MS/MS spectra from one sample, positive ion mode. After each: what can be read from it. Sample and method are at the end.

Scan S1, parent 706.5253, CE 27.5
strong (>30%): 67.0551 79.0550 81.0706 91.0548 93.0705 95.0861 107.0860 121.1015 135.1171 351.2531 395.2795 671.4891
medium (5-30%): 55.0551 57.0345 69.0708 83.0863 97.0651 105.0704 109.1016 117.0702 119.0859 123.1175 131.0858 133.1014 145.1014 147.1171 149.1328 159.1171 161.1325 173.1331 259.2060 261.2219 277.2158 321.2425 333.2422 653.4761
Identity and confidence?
Neutral losses: H2O + NH3 to 671.4891. By mass alone: 173.1331 C13H17+, 161.1325 C12H17+, 159.1171 C12H15+, 149.1328 C11H17+, 147.1171 C11H15+, 145.1014 C11H13+, 135.1171 C10H15+, 133.1014 C10H13+, 131.0858 C10H11+, 123.1175 C9H15+, 121.1015 C9H13+, 119.0859 C9H11+, 117.0702 C9H9+, 109.1016 C8H13+, 107.0860 C8H11+, 105.0704 C8H9+, 97.0651 C6H9O+, 95.0861 C7H11+, 93.0705 C7H9+, 91.0548 C7H7+, 83.0863 C6H11+, 81.0706 C6H9+, 79.0550 C6H7+. Commonly read as 91.0548 (benzyl or tropylium), though other structures fit.

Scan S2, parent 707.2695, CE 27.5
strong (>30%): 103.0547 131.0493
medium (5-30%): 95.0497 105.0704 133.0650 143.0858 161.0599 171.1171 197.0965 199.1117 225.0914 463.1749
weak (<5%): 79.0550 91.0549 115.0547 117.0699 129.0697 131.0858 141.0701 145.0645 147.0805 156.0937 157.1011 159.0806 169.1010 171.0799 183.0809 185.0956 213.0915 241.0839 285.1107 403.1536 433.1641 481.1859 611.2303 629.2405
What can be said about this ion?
Formula candidates: C38H43O13+ (score 0.77, explains 93%). If right, neutral C38H42O13, [M+H]+. Assuming C38H43O13+: peaks explained: 481.1859 C27H29O8+, 463.1749 C27H27O7+, 225.0914 C15H13O2+, 199.1117 C14H15O+, 197.0965 C14H13O+, 171.1171 C13H15+, 161.0599 C10H9O2+, 159.0806 C11H11O+, 143.0858 C11H11+, 133.0650 C9H9O+, 131.0858 C10H11+, 131.0493 C9H7O+, 105.0704 C8H9+, 103.0547 C8H7+, 95.0497 C6H7O+, 91.0549 C7H7+, 79.0550 C6H7+.

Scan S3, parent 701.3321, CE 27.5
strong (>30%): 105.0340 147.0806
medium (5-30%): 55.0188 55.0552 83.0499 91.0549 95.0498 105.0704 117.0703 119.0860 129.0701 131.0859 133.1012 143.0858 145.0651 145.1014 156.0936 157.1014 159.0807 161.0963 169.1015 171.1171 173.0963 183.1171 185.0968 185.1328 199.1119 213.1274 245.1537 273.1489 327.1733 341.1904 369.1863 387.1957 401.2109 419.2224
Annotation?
Formula candidates: C41H49O10+ (score 0.60, explains 95%). If right, neutral C41H48O10, [M+H]+. Assuming C41H49O10+: assigned ions: 419.2224 C27H31O4+, 401.2109 C27H29O3+, 387.1957 C26H27O3+, 369.1863 C26H25O2+, 341.1904 C25H25O+, 273.1489 C17H21O3+, 245.1537 C16H21O2+, 213.1274 C15H17O+, 199.1119 C14H15O+, 185.1328 C14H17+, 185.0968 C13H13O+, 183.1171 C14H15+, 173.0963 C12H13O+, 171.1171 C13H15+, 169.1015 C13H13+, 161.0963 C11H13O+, 159.0807 C11H11O+, 157.1014 C12H13+, 147.0806 C10H11O+, 145.1014 C11H13+, 145.0651 C10H9O+, 143.0858 C11H11+, 133.1012 C10H13+, 131.0859 C10H11+, 129.0701 C10H9+, 119.0860 C9H11+, 117.0703 C9H9+, 105.0704 C8H9+, 105.0340 C7H5O+, 95.0498 C6H7O+, 91.0549 C7H7+, 83.0499 C5H7O+, 55.0552 C4H7+, 55.0188 C3H3O+.

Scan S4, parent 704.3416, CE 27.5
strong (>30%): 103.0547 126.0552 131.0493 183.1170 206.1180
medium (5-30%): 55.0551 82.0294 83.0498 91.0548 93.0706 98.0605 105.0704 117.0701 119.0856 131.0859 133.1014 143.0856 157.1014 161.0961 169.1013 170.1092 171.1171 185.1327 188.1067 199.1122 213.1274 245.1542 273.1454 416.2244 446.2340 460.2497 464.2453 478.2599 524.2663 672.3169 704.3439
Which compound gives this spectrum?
Neutral losses: CH4O to 672.3169. By mass alone: 171.1171 C13H15+, 169.1013 C13H13+, 161.0961 C11H13O+, 157.1014 C12H13+, 143.0856 C11H11+, 133.1014 C10H13+, 131.0859 C10H11+, 126.0552 C6H8NO2+, 119.0856 C9H11+, 117.0701 C9H9+, 105.0704 C8H9+, 103.0547 C8H7+, 98.0605 C5H8NO+, 93.0706 C7H9+, 91.0548 C7H7+, 83.0498 C5H7O+, 82.0294 C4H4NO+. Formula candidates: C40H50NO10+ (score 0.26, explains 96%).

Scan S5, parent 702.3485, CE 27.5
strong (>30%): 98.0607 [C5H8NO+] 103.0548 [C8H7+] 105.0705 [C8H9+] 117.0704 [C9H9+] 119.0860 [C9H11+] 131.0494 [C9H7O+] 157.1014 [C12H13+] 159.1170 [C12H15+] 171.1172 [C13H15+] 183.1171 [C14H15+] 248.1281 [C14H18NO3+] 458.2336 536.2664 [C31H38NO7+ (loss of C6H14O5)]
medium (5-30%): 70.0659 [C4H8N+] 83.0498 [C5H7O+] 86.0608 [C4H8NO+] 91.0548 [C7H7+] 129.0702 [C10H9+] 131.0859 [C10H11+] 133.1014 [C10H13+] 143.0857 [C11H11+] 145.0650 [C10H9O+] 145.1014 [C11H13+] 150.0555 [C8H8NO2+] 159.0810 [C11H11O+] 169.1013 [C13H13+] 173.0963 [C12H13O+] 185.1326 [C14H17+] 202.1220 211.1122 [C15H15O+] 213.1272 [C15H17O+] 230.1178 [C14H16NO2+] 247.1490 [C19H19+] 487.2325 [C27H35O8+] 504.2384 [C27H36O9+•] 554.2747 [C31H40NO8+ (loss of C6H12O4)]
Best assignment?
Ion formula probably C37H52NO12+.

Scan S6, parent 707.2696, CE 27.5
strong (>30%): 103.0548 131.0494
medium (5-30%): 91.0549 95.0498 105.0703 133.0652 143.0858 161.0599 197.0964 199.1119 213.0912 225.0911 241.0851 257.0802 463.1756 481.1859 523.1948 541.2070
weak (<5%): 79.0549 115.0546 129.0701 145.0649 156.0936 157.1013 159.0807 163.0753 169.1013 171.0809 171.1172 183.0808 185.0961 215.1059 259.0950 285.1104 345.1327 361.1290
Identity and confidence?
By mass alone: 143.0858 C11H11+, 105.0703 C8H9+, 103.0548 C8H7+, 95.0498 C6H7O+, 91.0549 C7H7+.

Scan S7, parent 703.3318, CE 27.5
strong (>30%): 55.0551 [C4H7+] 83.0499 [C5H7O+] 103.0547 [C8H7+] 131.0493 [C9H7O+] 171.1170 [C13H15+] 183.1168 [C14H15+]
medium (5-30%): 79.0549 [C6H7+] 81.0706 [C6H9+] 91.0548 [C7H7+] 93.0705 [C7H9+] 105.0703 [C8H9+] 107.0861 [C8H11+] 119.0857 [C9H11+] 131.0854 [C10H11+] 133.0651 [C9H9O+] 140.0710 143.0857 [C11H11+] 145.1012 [C11H13+] 147.0801 [C10H11O+] 157.1014 [C12H13+] 159.0808 [C11H11O+] 161.0602 [C10H9O2+] 168.0654 169.1011 [C13H13+] 185.1326 [C14H17+] 199.1117 [C14H15O+] 211.1117 [C15H15O+] 213.1273 [C15H17O+] 245.1544 [C16H21O2+] 257.1181 [C16H17O3+] 259.1500 261.1643 [C20H21+] 289.1617 391.1917 [C25H27O4+] 433.2007 451.2120 [C27H31O6+]
What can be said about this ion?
Ion C37H51O13+, likely [M+H]+ of C37H50O13; structure open.

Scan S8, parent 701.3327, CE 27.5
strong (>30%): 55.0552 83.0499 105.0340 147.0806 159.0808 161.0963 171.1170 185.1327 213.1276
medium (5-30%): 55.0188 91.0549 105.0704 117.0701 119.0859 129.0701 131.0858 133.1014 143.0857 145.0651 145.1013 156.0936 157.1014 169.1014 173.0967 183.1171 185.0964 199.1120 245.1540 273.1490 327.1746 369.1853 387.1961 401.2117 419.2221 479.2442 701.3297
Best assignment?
By mass alone: 171.1170 C13H15+, 169.1014 C13H13+, 157.1014 C12H13+, 145.1013 C11H13+, 143.0857 C11H11+, 133.1014 C10H13+, 131.0858 C10H11+, 129.0701 C10H9+, 119.0859 C9H11+, 117.0701 C9H9+, 105.0704 C8H9+, 91.0549 C7H7+, 83.0499 C5H7O+. Commonly read as 91.0549 (benzyl or tropylium), though other structures fit.

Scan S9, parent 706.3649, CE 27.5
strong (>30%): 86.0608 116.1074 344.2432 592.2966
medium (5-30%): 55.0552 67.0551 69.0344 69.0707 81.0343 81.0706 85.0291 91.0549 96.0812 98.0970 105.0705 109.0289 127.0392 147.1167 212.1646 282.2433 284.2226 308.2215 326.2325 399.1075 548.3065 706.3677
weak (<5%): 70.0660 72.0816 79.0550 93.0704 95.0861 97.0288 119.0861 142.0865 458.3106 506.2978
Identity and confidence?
Formula candidates: C33H56NO15+ (score 0.78, explains 83%). Assuming C33H56NO15+: peaks explained: 592.2966 C27H46NO13+, 548.3065 C26H46NO11+, 506.2978 C24H44NO10+, 344.2432 C18H34NO5+, 326.2325 C18H32NO4+, 284.2226 C16H30NO3+, 282.2433 C17H32NO2+, 212.1646 C12H22NO2+, 147.1167 C11H15+, 127.0392 C6H7O3+, 119.0861 C9H11+, 109.0289 C6H5O2+, 105.0705 C8H9+, 97.0288 C5H5O2+, 95.0861 C7H11+, 91.0549 C7H7+, 85.0291 C4H5O2+, 81.0706 C6H9+, 81.0343 C5H5O+, 79.0550 C6H7+, 69.0707 C5H9+, 69.0344 C4H5O+, 67.0551 C5H7+, 55.0552 C4H7+.

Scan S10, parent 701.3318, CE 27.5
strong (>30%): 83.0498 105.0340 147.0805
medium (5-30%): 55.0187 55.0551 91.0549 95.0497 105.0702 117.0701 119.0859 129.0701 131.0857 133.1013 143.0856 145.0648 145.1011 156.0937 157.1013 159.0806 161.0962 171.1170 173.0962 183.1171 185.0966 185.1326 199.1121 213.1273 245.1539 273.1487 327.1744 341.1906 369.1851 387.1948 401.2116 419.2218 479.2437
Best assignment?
Formula candidates: C41H49O10+ (score 0.64, explains 90%). If right, neutral C41H48O10, [M+H]+. Assuming C41H49O10+: assigned ions: 479.2437 C29H35O6+, 419.2218 C27H31O4+, 401.2116 C27H29O3+, 369.1851 C26H25O2+, 341.1906 C25H25O+, 327.1744 C24H23O+, 273.1487 C17H21O3+, 245.1539 C16H21O2+, 213.1273 C15H17O+, 199.1121 C14H15O+, 185.1326 C14H17+, 185.0966 C13H13O+, 183.1171 C14H15+, 173.0962 C12H13O+, 171.1170 C13H15+, 161.0962 C11H13O+, 159.0806 C11H11O+, 157.1013 C12H13+, 147.0805 C10H11O+, 145.1011 C11H13+, 145.0648 C10H9O+, 143.0856 C11H11+, 133.1013 C10H13+, 131.0857 C10H11+, 129.0701 C10H9+, 119.0859 C9H11+, 117.0701 C9H9+, 105.0702 C8H9+, 105.0340 C7H5O+, 95.0497 C6H7O+, 91.0549 C7H7+, 83.0498 C5H7O+, 55.0551 C4H7+, 55.0187 C3H3O+.

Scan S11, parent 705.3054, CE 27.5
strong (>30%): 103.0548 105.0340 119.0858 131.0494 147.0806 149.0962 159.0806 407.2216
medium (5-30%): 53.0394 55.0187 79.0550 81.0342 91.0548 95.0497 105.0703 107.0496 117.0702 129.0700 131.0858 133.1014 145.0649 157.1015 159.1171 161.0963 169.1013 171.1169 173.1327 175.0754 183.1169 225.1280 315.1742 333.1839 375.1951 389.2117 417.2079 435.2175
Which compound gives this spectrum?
Formula candidates: C43H45O9+ (score 0.55, explains 96%). If right, neutral C43H44O9, [M+H]+. Assuming C43H45O9+: assigned ions: 435.2175 C27H31O5+, 417.2079 C27H29O4+, 407.2216 C26H31O4+, 389.2117 C26H29O3+, 315.1742 C23H23O+, 225.1280 C16H17O+, 183.1169 C14H15+, 175.0754 C11H11O2+, 173.1327 C13H17+, 171.1169 C13H15+, 169.1013 C13H13+, 161.0963 C11H13O+, 159.1171 C12H15+, 159.0806 C11H11O+, 157.1015 C12H13+, 149.0962 C10H13O+, 147.0806 C10H11O+, 145.0649 C10H9O+, 133.1014 C10H13+, 131.0858 C10H11+, 131.0494 C9H7O+, 129.0700 C10H9+, 119.0858 C9H11+, 117.0702 C9H9+, 107.0496 C7H7O+, 105.0703 C8H9+, 105.0340 C7H5O+, 103.0548 C8H7+, 95.0497 C6H7O+, 91.0548 C7H7+, 81.0342 C5H5O+, 79.0550 C6H7+, 55.0187 C3H3O+, 53.0394 C4H5+.

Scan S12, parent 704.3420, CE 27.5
strong (>30%): 98.0606 [C5H8NO+] 103.0548 [C8H7+] 117.0702 [C9H9+] 131.0494 [C9H7O+] 140.0708 [C7H10NO2+] 168.0658 [C8H10NO3+] 183.1171 [C14H15+] 704.3440 [C40H50NO10+ precursor]
medium (5-30%): 55.0552 [C4H7+] 70.0661 [C4H8N+] 83.0498 [C5H7O+] 86.0608 [C4H8NO+] 119.0858 [C9H11+] 122.0605 [C7H8NO+] 131.0858 [C10H11+] 133.1014 [C10H13+] 143.0860 [C11H11+] 145.0652 [C10H9O+] 150.0554 [C8H8NO2+] 157.1014 [C12H13+] 169.1011 [C13H13+] 171.1170 [C13H15+] 173.0959 [C12H13O+] 185.1328 [C14H17+] 202.1232 [C13H16NO+] 213.1276 [C15H17O+] 230.1182 [C14H16NO2+] 248.1284 [C14H18NO3+] 488.2454 [C30H34NO5+] 506.2547 [C30H36NO6+ (loss of C10H14O4)] 520.2706 [C31H38NO6+ (loss of C9H12O4)] 524.2642 [C30H38NO7+ (loss of C10H12O3)] 538.2830 [C31H40NO7+ (loss of C9H10O3)] 556.2881 [C38H38NO3+ (loss of C2H12O7)] 672.3150 686.3325 [C40H48NO9+ (loss of H2O)]
Annotation?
Ion formula probably C40H50NO10+.

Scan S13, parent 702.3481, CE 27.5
strong (>30%): 98.0607 [C5H8NO+] 103.0548 [C8H7+] 117.0701 [C9H9+] 119.0859 [C9H11+] 131.0493 [C9H7O+] 157.1014 [C12H13+] 171.1171 [C13H15+] 183.1169 [C14H15+] 248.1287 [C14H18NO3+]
medium (5-30%): 70.0660 [C4H8N+] 83.0500 [C5H7O+] 86.0608 [C4H8NO+] 91.0548 [C7H7+] 105.0704 [C8H9+] 107.0860 [C8H11+] 131.0859 [C10H11+] 143.0854 [C11H11+] 145.1013 [C11H13+] 147.0804 [C10H11O+] 159.1170 [C12H15+] 169.1014 [C13H13+] 173.0962 [C12H13O+] 185.1324 [C14H17+] 199.1120 [C14H15O+] 211.1122 [C15H15O+] 213.1274 [C15H17O+] 230.1186 [C14H16NO2+] 247.1489 [C19H19+] 369.2059 [C23H29O4+] 458.2333 486.2275 [C27H34O8+•] 487.2332 [C27H35O8+] 504.2376 [C27H36O9+•] 518.2545 536.2636 [C28H40O10+•] 554.2767 [C31H40NO8+ (loss of C6H12O4)]
Which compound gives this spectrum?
Ion formula probably C37H52NO12+.

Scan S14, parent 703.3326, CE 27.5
strong (>30%): 55.0552 [C4H7+] 83.0499 [C5H7O+] 171.1169 [C13H15+] 183.1171 [C14H15+]
medium (5-30%): 79.0549 [C6H7+] 81.0706 [C6H9+] 91.0549 [C7H7+] 93.0705 [C7H9+] 103.0548 [C8H7+] 105.0704 [C8H9+] 119.0496 [C8H7O+] 119.0860 [C9H11+] 131.0495 [C9H7O+] 131.0857 [C10H11+] 133.0649 [C9H9O+] 133.1015 [C10H13+] 143.0857 [C11H11+] 145.1013 [C11H13+] 155.0854 [C12H11+] 156.0935 [C12H12+•] 157.1013 [C12H13+] 161.0600 [C10H9O2+] 169.1012 [C13H13+] 185.1328 [C14H17+] 199.1119 [C14H15O+] 211.1120 [C15H15O+] 213.1275 [C15H17O+] 245.1320 245.1542 [C16H21O2+] 261.1643 [C20H21+] 331.1692 [C23H23O2+] 363.1952 373.1809 [C25H25O3+] 391.1905 [C25H27O4+] 433.2020 [C27H29O5+] 451.2120 [C27H31O6+]
What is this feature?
Ion C37H51O13+, likely [M+H]+ of C37H50O13; structure open.

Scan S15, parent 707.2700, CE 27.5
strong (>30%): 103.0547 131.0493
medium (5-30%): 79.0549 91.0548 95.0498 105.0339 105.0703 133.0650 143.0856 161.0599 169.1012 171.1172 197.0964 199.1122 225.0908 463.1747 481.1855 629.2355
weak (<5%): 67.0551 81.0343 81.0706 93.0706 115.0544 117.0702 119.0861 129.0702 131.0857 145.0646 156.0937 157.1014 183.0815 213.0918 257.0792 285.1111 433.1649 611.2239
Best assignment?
By mass alone: 171.1172 C13H15+, 169.1012 C13H13+, 143.0856 C11H11+, 105.0703 C8H9+, 103.0547 C8H7+, 95.0498 C6H7O+, 91.0548 C7H7+, 79.0549 C6H7+.

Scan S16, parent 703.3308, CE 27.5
strong (>30%): 55.0551 [C4H7+] 83.0499 [C5H7O+] 131.0494 [C9H7O+] 171.1169 [C13H15+] 183.1171 [C14H15+] 185.1326 [C14H17+]
medium (5-30%): 91.0549 [C7H7+] 95.0860 [C7H11+] 103.0546 [C8H7+] 105.0702 [C8H9+] 119.0856 [C9H11+] 131.0857 [C10H11+] 133.0650 [C9H9O+] 133.1015 [C10H13+] 143.0857 [C11H11+] 145.1013 [C11H13+] 156.0935 [C12H12+•] 157.1015 [C12H13+] 159.0805 [C11H11O+] 169.1013 [C13H13+] 173.0963 [C12H13O+] 195.1175 [C15H15+] 211.1115 [C15H15O+] 213.1273 [C15H17O+] 243.1385 [C16H19O2+] 245.1320 245.1543 [C16H21O2+] 246.1398 259.1505 261.1636 [C20H21+] 331.1708 [C23H23O2+] 370.2094 373.1812 [C25H25O3+] 391.1902 [C25H27O4+] 433.1992 451.2120 [C27H31O6+]
What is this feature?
Ion C37H51O13+, likely [M+H]+ of C37H50O13; structure open.

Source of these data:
Study organism: Melia azedarach
MS platform: Q Exactive
Title: Reference metabolome of Melia azedarach, several tissues, redundant spectra removed
